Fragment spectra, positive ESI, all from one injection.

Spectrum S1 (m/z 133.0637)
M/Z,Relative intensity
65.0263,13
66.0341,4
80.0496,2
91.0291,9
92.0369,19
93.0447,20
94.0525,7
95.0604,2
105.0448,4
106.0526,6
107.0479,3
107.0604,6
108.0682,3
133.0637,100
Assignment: Losses from the precursor: HCN to 106.0526. Low-mass fragments fit 105.0448 C6H5N2+, 93.0447 C5H5N2+, 91.0291 C5H3N2+, 66.0341 C4H4N+. Elutes at 474 s.

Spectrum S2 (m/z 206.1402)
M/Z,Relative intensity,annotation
56.0500,14,C3H6N+
95.0603,25,C5H7N2+
122.0715,15,C6H8N3+
123.0918,14,C7H11N2+
124.0873,19,C6H10N3+
137.0826,100,C6H9N4+
148.0872,17,C8H10N3+
161.0822,30,C8H9N4+
164.0934,19,C7H10N5+
165.0774,17,
165.1139,23,C8H13N4+
179.0930,62,
189.1138,17,C10H13N4+
206.1403,30,precursor
Assignment: Best ion formula, uncertain: C10H16N5+. Estimated probability 0.68. Elutes at 476 s.

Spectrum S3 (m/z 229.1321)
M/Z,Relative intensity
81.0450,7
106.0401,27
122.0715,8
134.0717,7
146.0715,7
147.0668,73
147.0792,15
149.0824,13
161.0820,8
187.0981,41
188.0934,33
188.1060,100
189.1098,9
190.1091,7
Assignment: Low-mass fragments fit 161.0820 C8H9N4+, 81.0450 C4H5N2+. Elutes at 478 s.

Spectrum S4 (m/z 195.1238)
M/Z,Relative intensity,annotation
89.0598,100,
97.0761,23,C5H9N2+
109.0762,21,C6H9N2+
110.0714,33,C5H8N3+
111.0919,25,C6H11N2+
112.0870,30,C5H10N3+
124.0871,17,C6H10N3+
133.0863,18,
149.0823,26,C7H9N4+
151.0980,20,C7H11N4+
153.1136,19,C7H13N4+
179.0931,16,C8H11N4O+
179.1294,20,
195.1239,19,precursor
Assignment: Best ion formula, uncertain: C9H15N4O+. This ion alone may not settle the call. Estimated probability 0.80. Elutes at 480 s.

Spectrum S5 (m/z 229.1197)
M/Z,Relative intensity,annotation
65.0264,6,
106.0401,26,C5H4N3+
122.0715,10,C6H8N3+
146.0717,8,C8H8N3+
147.0668,77,C7H7N4+
147.0793,18,C8H9N3+•
148.0873,8,C8H10N3+
149.0823,11,C7H9N4+
161.0822,7,C8H9N4+
187.0982,37,C10H11N4+
188.0935,33,C9H10N5+
188.1060,100,C10H12N4+•
189.1090,6,
229.1197,21,precursor
Assignment: Best ion formula, uncertain: C11H13N6+. Estimated probability 0.57. Elutes at 483 s.

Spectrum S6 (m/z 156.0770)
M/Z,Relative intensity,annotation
59.0609,12,C2H7N2+
69.0451,41,C3H5N2+
70.0654,12,C4H8N+
72.0811,11,C4H10N+
85.0762,8,C4H9N2+
87.0554,10,C3H7N2O+
97.0762,22,C5H9N2+
110.0715,100,C5H8N3+
111.0918,22,
112.0871,10,C5H10N3+
114.0663,10,C4H8N3O+
114.1028,20,
138.1030,21,
140.1187,9,
Assignment: [M+H]+ of C6H9N3O2; best candidate, uncertain: histidine, NC(Cc1c[nH]cn1)C(=O)O. Estimated probability 0.62. Elutes at 485 s.
Chance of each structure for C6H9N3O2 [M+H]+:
  histidine, NC(Cc1c[nH]cn1)C(=O)O 62%
  other 38%

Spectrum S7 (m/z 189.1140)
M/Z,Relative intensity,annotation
66.0342,11,C4H4N+
67.0294,98,C3H3N2+
80.0496,9,C5H6N+
85.0397,5,
106.0527,6,
107.0605,53,C6H7N2+
108.0557,9,C5H6N3+
124.0872,7,C6H10N3+
147.0668,7,C7H7N4+
148.0872,55,C8H10N3+
148.9961,6,
149.0824,100,C7H9N4+
167.0066,6,
189.1140,20,precursor
Assignment: Best ion formula, uncertain: C10H13N4+. This scan alone may not settle the call. Estimated probability 0.88. Elutes at 487 s.

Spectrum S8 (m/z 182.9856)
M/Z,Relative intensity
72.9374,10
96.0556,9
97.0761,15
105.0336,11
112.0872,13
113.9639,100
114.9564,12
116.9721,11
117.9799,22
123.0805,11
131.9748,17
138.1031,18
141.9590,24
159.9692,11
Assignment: Likely inorganic or metal-containing ion. Estimated probability 0.80. Elutes at 487 s.

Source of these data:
Source: Homo sapiens
Instrument: Q Exactive
Study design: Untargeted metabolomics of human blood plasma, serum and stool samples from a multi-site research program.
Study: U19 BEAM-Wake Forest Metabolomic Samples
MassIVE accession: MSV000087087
